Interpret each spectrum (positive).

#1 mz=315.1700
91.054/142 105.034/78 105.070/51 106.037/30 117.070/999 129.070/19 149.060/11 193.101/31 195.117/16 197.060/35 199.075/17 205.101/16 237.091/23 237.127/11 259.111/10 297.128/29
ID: Small ions: 117.070 C9H9+, 105.070 C8H9+, 91.054 C7H7+. Elutes at 1261 s.

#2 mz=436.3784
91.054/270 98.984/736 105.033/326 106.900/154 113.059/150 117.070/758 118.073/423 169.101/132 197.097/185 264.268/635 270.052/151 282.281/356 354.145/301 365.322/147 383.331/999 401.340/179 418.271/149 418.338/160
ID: Ion formula probably C27H50NO3+. A better scan would help confirm this. (p = 0.67). Elutes at 1263 s.
Peaks: 401.340 C27H45O2+ (H2O + NH3 lost); 383.331 C27H43O+ (2 H2O + NH3 lost); 365.322 C27H41+ (H9NO3 lost); 282.281 C18H36NO+; 264.268 C18H34N+; 169.101 C13H13+; 117.070 C9H9+; 113.059 C6H9O2+; 105.033 C7H5O+; 91.054 C7H7+

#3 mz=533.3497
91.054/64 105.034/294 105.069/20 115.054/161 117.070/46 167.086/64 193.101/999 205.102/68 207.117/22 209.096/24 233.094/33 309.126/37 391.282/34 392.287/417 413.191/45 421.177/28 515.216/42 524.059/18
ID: Small ions: 115.054 C9H7+, 91.054 C7H7+. Elutes at 1270 s.

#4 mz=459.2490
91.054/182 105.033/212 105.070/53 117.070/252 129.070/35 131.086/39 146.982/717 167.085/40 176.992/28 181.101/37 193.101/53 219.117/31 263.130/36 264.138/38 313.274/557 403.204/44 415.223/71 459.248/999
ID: Ion formula probably C21H41NaO7P+. A better scan would help confirm this. (p = 0.54). Elutes at 1271 s.
Peaks: 459.248 C21H41NaO7P+ (precursor); 313.274 C19H37O3+; 219.117 C17H15+; 193.101 C15H13+; 181.101 C14H13+; 167.085 C13H11+; 146.982 C2H5NaO4P+; 131.086 C10H11+; 129.070 C10H9+; 117.070 C9H9+; 105.070 C8H9+; 105.033 C7H5O+; 91.054 C7H7+
Candidates for C21H41O7P [M+Na]+, with the chance of each: 11% C=COP(=O)(O)OCC(O)COC(=O)CCCCCCCCCCCCCCC; 4% CCCCCCCCCCCCCCCC(=O)OCC(O)COP1(=O)OCCO1 (in silico); 85% other

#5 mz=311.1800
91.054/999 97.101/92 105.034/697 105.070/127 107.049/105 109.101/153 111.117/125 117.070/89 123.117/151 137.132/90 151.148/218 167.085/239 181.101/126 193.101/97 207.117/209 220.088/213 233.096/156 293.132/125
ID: Formula candidates: C21H24FO+ (score 0.41, explains 91%). Small ions: 151.148 C11H19+, 137.132 C10H17+, 123.117 C9H15+, 117.070 C9H9+, 111.117 C8H15+, 109.101 C8H13+, 105.070 C8H9+, 97.101 C7H13+, 91.054 C7H7+. Often a marker: 91.054 (benzyl or tropylium); isomers are possible. Elutes at 1275 s.

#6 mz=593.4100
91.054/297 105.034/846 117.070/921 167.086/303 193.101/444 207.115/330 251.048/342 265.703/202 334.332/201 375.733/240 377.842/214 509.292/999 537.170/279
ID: Small ions: 117.070 C9H9+, 91.054 C7H7+. Often a marker: 91.054 (benzyl or tropylium); isomers are possible. Elutes at 1282 s.

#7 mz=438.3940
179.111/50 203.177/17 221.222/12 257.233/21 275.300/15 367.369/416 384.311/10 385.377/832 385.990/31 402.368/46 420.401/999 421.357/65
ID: Composition C27H52NO3+; not identified further. A better scan would help confirm this. Much of the strong signal is not assigned to this ion. Elutes at 1287 s.

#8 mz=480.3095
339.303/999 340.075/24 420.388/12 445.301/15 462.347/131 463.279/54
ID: Probably LPE 18:1, C23H46NO7P, as [M+H]+. A better scan would help confirm this. (p = 0.81). Elutes at 1290 s.

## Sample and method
Species: Homo sapiens
Mass spectrometer: LTQ Orbitrap Velos
Run details: extract: MPLEx chloroform/methanol, lipid phase; material: primary human airway epithelial cells; method: lipidomics, positive mode, LC-MS/MS, LTQ Orbitrap Velos; time: 12 h; treatment: icMERS-CoV infection
Data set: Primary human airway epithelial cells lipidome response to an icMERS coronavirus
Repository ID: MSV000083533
